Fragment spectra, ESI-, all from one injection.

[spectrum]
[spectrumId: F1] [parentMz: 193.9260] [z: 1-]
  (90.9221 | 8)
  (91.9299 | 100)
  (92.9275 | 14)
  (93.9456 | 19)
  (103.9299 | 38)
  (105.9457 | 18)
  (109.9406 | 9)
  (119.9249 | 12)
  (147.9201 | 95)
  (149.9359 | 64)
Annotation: Likely inorganic or metal-containing ion. Estimated probability 0.80. tR 22.1 min. Energy setting: 21.5.

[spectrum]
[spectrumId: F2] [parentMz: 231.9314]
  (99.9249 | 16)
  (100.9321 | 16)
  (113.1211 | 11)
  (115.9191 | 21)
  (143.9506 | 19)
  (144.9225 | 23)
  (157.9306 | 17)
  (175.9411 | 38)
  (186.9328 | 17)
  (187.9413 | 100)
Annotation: Likely inorganic or metal-containing ion. Estimated probability 0.80. tR 22.2 min. Energy setting: 21.5.

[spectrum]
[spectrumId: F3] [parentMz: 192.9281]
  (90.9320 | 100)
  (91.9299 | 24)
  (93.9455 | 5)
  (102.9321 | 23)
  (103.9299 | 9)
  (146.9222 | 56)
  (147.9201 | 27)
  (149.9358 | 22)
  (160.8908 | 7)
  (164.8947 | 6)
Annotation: Likely inorganic or metal-containing ion. Estimated probability 0.80. tR 22.1 min. Energy setting: 21.5.

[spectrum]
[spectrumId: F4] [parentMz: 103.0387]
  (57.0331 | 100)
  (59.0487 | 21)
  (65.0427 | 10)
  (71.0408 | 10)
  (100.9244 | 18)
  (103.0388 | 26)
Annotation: Mass differences fit CO2 to 59.0487, CH2O2 to 57.0331. tR 22.1 min. Energy setting: 21.5.

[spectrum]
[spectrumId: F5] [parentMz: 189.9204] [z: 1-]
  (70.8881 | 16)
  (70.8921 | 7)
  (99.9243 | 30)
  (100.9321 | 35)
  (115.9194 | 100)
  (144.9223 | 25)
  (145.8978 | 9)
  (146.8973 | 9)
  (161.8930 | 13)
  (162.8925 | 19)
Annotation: Likely inorganic or metal-containing ion. Estimated probability 0.80. tR 22.1 min. Energy setting: 21.5.

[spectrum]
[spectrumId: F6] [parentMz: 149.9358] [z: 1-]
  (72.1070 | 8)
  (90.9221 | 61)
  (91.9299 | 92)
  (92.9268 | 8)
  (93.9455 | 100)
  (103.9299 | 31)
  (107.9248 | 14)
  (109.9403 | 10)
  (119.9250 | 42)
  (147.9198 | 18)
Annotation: Likely inorganic or metal-containing ion. Estimated probability 0.80. tR 22.1 min. Energy setting: 21.5.

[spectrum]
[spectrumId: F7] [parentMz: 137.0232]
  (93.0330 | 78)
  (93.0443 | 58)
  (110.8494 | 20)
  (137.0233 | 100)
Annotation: Likely inorganic or metal-containing ion. A better scan would help confirm this. Estimated probability 0.78. The spectrum may be mixed. tR 22.1 min. Energy setting: 21.5.

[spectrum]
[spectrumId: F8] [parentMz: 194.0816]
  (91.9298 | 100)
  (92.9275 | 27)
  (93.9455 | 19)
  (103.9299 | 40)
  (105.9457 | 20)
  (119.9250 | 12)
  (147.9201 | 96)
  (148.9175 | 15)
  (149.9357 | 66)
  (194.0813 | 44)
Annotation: Likely inorganic or metal-containing ion. Estimated probability 0.80. The spectrum may be mixed. tR 22.1 min. Energy setting: 21.5.

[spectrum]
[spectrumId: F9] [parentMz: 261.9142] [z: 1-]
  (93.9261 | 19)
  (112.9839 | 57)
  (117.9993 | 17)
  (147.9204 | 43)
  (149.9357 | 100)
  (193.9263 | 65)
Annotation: Likely inorganic or metal-containing ion. Estimated probability 0.80. tR 22.0 min. Energy setting: 21.5.

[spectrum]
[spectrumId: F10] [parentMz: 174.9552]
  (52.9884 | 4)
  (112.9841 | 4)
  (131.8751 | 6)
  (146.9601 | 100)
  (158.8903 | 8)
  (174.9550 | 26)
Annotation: Likely inorganic or metal-containing ion. Estimated probability 0.80. tR 22.2 min. Energy setting: 21.5.

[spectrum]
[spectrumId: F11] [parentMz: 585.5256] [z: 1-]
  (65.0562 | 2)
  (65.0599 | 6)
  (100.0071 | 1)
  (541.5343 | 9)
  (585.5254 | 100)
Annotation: Best ion formula, uncertain: C39H69O3-. A better scan would help confirm this. Estimated probability 0.72. tR 22.2 min. Energy setting: 21.5.
Assigned peaks: 541.5343 C38H69O- (CO2 lost); 585.5254 precursor
Candidates for C39H70O3 [M-H]-, with the chance of each: 0.10 3,4-dihexadecyl-2-hydroxybenzoic acid, CCCCCCCCCCCCCCCCc1ccc(C(=O)O)c(O)c1CCCCCCCCCCCCCCCC; 0.05 3,5-dihexadecyl-4-hydroxybenzoic acid, CCCCCCCCCCCCCCCCc1cc(C(=O)O)cc(CCCCCCCCCCCCCCCC)c1O; 0.03 4-hydroxy-3,5-bis(2-methylpentadecan-2-yl)benzoic acid, CCCCCCCCCCCCCC(C)(C)c1cc(C(=O)O)cc(C(C)(C)CCCCCCCCCCCCC)c1O; 0.03 3,5-dihexadecyl-2-hydroxybenzoic acid, CCCCCCCCCCCCCCCCc1cc(CCCCCCCCCCCCCCCC)c(O)c(C(=O)O)c1; 0.79 other

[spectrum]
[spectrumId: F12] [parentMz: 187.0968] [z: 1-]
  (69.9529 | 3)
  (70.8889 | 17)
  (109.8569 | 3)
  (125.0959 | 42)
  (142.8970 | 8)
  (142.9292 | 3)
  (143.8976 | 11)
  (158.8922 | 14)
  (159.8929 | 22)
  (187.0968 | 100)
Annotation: Likely inorganic or metal-containing ion. A better scan would help confirm this. Estimated probability 0.78. tR 22.3 min. Energy setting: 21.5.

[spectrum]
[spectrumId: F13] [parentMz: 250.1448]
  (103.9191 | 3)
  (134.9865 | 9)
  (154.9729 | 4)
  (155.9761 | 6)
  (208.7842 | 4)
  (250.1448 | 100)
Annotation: Likely inorganic or metal-containing ion. A better scan would help confirm this. Estimated probability 0.78. tR 22.3 min. Energy setting: 21.5.

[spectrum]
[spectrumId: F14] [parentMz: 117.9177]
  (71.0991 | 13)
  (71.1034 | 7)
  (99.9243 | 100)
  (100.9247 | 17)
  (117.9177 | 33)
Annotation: Likely inorganic or metal-containing ion. A better scan would help confirm this. Estimated probability 0.78. The spectrum may be mixed. tR 22.3 min. Energy setting: 21.5.

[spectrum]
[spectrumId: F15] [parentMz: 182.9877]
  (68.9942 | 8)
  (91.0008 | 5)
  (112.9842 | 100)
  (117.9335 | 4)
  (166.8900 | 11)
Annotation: Likely inorganic or metal-containing ion. A better scan would help confirm this. Estimated probability 0.78. tR 22.2 min. Energy setting: 21.5.

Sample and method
Species: Solanum lycopersicum
Mass spectrometer: Thermo Q Exactive Plus Orbitrap
Sample metadata: strain: Moneymaker; method: C30 reversed phase, negative mode; material: roots; treatment: hypoxia (48 h waterlogging); extract: isopropanol/chloroform/methanol lipid extraction; chromatography: Reversed phase; Thermo Accucore C30 (150 x 2.1mm,2.6um)
Dataset: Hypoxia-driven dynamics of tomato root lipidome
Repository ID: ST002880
